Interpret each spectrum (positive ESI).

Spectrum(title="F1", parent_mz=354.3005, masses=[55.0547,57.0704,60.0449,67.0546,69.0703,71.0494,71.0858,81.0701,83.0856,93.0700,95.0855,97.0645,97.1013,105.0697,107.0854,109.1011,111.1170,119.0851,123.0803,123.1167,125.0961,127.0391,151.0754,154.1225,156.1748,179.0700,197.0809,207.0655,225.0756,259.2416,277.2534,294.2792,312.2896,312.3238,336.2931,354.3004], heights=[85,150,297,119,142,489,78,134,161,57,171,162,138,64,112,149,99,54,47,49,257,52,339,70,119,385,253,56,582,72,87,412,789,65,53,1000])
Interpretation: Ion C21H40NO3+, likely [M+H]+ of C21H39NO3; structure open. Confidence 0.71. RT 461 s.
Fragment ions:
- 354.3004: C21H40NO3+ precursor
- 312.2896: C19H38NO2+ (C2H2O lost)
- 294.2792: C19H36NO+ (C2H4O2 lost)
- 277.2534: C19H33O+ (C2H7NO2 lost)
- 259.2416: C19H31+ (C2H9NO3 lost)
- 156.1748: C10H22N+
- 154.1225: C9H16NO+
- 151.0754: C9H11O2+
- 127.0391: C6H7O3+
- 125.0961: C8H13O+
- 123.1167: C9H15+
- 123.0803: C8H11O+
- 119.0851: C9H11+
- 111.1170: C8H15+
- 109.1011: C8H13+
- 107.0854: C8H11+
- 105.0697: C8H9+
- 97.1013: C7H13+
- 97.0645: C6H9O+
- 95.0855: C7H11+
- 93.0700: C7H9+
- 83.0856: C6H11+
- 81.0701: C6H9+
- 71.0858: C5H11+
- 71.0494: C4H7O+
- 69.0703: C5H9+
- 67.0546: C5H7+
- 60.0449: C2H6NO+
- 57.0704: C4H9+
- 55.0547: C4H7+

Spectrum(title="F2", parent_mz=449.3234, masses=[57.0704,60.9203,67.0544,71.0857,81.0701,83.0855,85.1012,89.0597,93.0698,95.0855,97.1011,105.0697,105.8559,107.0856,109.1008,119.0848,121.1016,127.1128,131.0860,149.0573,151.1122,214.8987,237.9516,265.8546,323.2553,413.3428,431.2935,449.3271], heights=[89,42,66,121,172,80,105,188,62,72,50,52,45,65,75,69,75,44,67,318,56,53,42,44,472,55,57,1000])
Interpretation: Fragments with one fitting formula: 151.1122 C10H15O+, 131.0860 C10H11+, 121.1016 C9H13+, 109.1008 C8H13+, 107.0856 C8H11+, 105.0697 C8H9+, 97.1011 C7H13+, 95.0855 C7H11+, 93.0698 C7H9+, 89.0597 C4H9O2+, 85.1012 C6H13+, 83.0855 C6H11+, 81.0701 C6H9+, 71.0857 C5H11+, 67.0544 C5H7+, 57.0704 C4H9+. Possible markers: 89.0597 (polyethylene glycol unit). Ranked ion formulas (unconfirmed): C25H46NaO5+ (85% of fragment height). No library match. RT 463 s.

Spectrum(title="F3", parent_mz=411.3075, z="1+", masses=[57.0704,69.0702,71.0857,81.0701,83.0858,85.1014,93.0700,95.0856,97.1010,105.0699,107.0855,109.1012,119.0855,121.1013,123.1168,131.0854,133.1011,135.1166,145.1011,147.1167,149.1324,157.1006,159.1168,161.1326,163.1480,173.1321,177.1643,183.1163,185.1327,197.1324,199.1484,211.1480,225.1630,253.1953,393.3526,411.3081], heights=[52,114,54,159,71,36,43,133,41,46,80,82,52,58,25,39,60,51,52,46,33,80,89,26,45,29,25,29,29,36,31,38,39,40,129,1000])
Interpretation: Fragments with one fitting formula: 173.1321 C13H17+, 163.1480 C12H19+, 161.1326 C12H17+, 159.1168 C12H15+, 157.1006 C12H13+, 149.1324 C11H17+, 147.1167 C11H15+, 145.1011 C11H13+, 135.1166 C10H15+, 133.1011 C10H13+, 131.0854 C10H11+, 123.1168 C9H15+, 121.1013 C9H13+, 119.0855 C9H11+, 109.1012 C8H13+, 107.0855 C8H11+, 105.0699 C8H9+, 97.1010 C7H13+, 95.0856 C7H11+, 93.0700 C7H9+, 85.1014 C6H13+, 83.0858 C6H11+, 81.0701 C6H9+, 71.0857 C5H11+, 69.0702 C5H9+, 57.0704 C4H9+. No confident formula. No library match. RT 464 s.

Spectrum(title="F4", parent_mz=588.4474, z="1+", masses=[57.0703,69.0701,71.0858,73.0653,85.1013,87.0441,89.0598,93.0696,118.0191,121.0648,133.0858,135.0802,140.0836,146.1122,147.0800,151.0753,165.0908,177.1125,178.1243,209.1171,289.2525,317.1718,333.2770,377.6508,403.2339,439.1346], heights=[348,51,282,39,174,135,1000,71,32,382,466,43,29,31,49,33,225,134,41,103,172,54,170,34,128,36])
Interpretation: [M+NH4]+ of C32H58O8; a weak lead is CCCCCCCCCCCCc1ccc(OCCOCCOCCOCCOCCOCCOCCO)cc1 or something close to it. Confidence 0.52. RT 466 s.
Chance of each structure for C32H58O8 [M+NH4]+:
- CCCCCCCCCCCCc1ccc(OCCOCCOCCOCCOCCOCCOCCO)cc1, p=0.09
- CCCCCCCCCCC(C)c1ccc(OCCOCCOCCOCCOCCOCCOCCO)cc1 (in silico), p=0.03
- other, p=0.88
Fragment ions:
- 403.2339: C20H35O8+
- 289.2525: C20H33O+
- 209.1171: C12H17O3+
- 165.0908: C10H13O2+
- 147.0800: C10H11O+
- 135.0802: C9H11O+
- 121.0648: C8H9O+
- 93.0696: C7H9+
- 87.0441: C4H7O2+
- 85.1013: C6H13+
- 71.0858: C5H11+
- 69.0701: C5H9+
- 57.0703: C4H9+

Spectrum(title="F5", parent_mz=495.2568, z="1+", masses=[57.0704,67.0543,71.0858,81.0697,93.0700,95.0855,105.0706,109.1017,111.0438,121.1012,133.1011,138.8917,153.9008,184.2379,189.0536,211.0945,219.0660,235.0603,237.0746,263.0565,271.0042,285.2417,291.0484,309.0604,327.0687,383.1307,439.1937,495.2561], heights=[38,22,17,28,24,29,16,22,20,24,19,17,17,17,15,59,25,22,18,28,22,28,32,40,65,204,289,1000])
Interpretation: Ion C24H40NaO9+, likely [M+Na]+ of C24H40O9; structure open. This ion alone may not settle the call. Confidence 0.75. RT 468 s.
Fragment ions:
- 495.2561: C24H40NaO9+ precursor
- 439.1937: C20H32NaO9+ (C4H8 lost)
- 383.1307: C16H24NaO9+
- 327.0687: C12H16NaO9+
- 285.2417: C17H33O3+
- 235.0603: C12H11O5+
- 219.0660: C12H11O4+
- 211.0945: C9H16NaO4+
- 133.1011: C10H13+
- 121.1012: C9H13+
- 111.0438: C6H7O2+
- 109.1017: C8H13+
- 105.0706: C8H9+
- 95.0855: C7H11+
- 93.0700: C7H9+
- 81.0697: C6H9+
- 71.0858: C5H11+
- 67.0543: C5H7+
- 57.0704: C4H9+

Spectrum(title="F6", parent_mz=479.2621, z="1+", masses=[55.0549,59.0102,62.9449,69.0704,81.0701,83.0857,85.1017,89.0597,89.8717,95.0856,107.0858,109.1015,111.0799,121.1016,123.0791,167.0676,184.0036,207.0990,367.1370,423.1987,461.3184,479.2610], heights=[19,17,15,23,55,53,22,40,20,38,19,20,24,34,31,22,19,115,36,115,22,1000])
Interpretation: Ion formula probably C24H40NaO8+. Confidence 0.61. RT 469 s.
Chance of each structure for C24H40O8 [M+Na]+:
- CC(C)COC(=O)C1C(C(=O)OCC(C)C)C(C(=O)OCC(C)C)C1C(=O)OCC(C)C, p=0.24
- other, p=0.76
Fragment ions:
- 479.2610: C24H40NaO8+ precursor
- 423.1987: C20H32NaO8+ (C4H8 lost)
- 367.1370: C16H24NaO8+
- 207.0990: C10H16NaO3+
- 167.0676: C7H12NaO3+
- 121.1016: C9H13+
- 111.0799: C7H11O+
- 109.1015: C8H13+
- 107.0858: C8H11+
- 95.0856: C7H11+
- 89.0597: C4H9O2+
- 85.1017: C6H13+
- 83.0857: C6H11+
- 81.0701: C6H9+
- 69.0704: C5H9+
- 55.0549: C4H7+

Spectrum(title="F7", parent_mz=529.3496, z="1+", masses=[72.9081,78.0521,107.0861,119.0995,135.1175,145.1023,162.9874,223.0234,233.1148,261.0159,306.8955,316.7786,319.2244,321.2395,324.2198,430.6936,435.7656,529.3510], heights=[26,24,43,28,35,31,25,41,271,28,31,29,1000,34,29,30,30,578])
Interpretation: Ion C30H50NaO6+, likely [M+Na]+ of C30H50O6; structure open. Confidence 0.83. RT 471 s.
Fragment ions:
- 529.3510: C30H50NaO6+ precursor
- 319.2244: C18H32NaO3+
- 233.1148: C12H18NaO3+
- 107.0861: C8H11+

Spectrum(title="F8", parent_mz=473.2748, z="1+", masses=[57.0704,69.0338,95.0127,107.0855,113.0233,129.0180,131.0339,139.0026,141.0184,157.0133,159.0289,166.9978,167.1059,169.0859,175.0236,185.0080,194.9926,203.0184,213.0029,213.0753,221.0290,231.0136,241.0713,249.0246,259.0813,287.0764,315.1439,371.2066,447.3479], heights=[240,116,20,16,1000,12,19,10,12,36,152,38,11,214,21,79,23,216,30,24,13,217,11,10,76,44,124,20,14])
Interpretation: Ion C24H41O9+, likely [M+H]+ of C24H40O9; structure open. Class: Carboxylic acids and derivatives. Confidence 0.82. RT 472 s.
Chance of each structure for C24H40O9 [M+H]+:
- tetrabutyl oxolane-2,3,4,5-tetracarboxylate, CCCCOC(=O)C1OC(C(=O)OCCCC)C(C(=O)OCCCC)C1C(=O)OCCCC, p=0.15
- tetrakis(2-methylpropyl) oxolane-2,3,4,5-tetracarboxylate, CC(C)COC(=O)C1OC(C(=O)OCC(C)C)C(C(=O)OCC(C)C)C1C(=O)OCC(C)C, p=0.13
- other, p=0.72
Fragment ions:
- 315.1439: C15H23O7+
- 287.0764: C12H15O8+
- 259.0813: C11H15O7+
- 231.0136: C8H7O8+
- 203.0184: C7H7O7+
- 185.0080: C7H5O6+
- 169.0859: C9H13O3+
- 159.0289: C6H7O5+
- 113.0233: C5H5O3+
- 69.0338: C4H5O+
- 57.0704: C4H9+

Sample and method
Source given for the study: environmental samples
Mass spectrometer: Q Exactive
Method: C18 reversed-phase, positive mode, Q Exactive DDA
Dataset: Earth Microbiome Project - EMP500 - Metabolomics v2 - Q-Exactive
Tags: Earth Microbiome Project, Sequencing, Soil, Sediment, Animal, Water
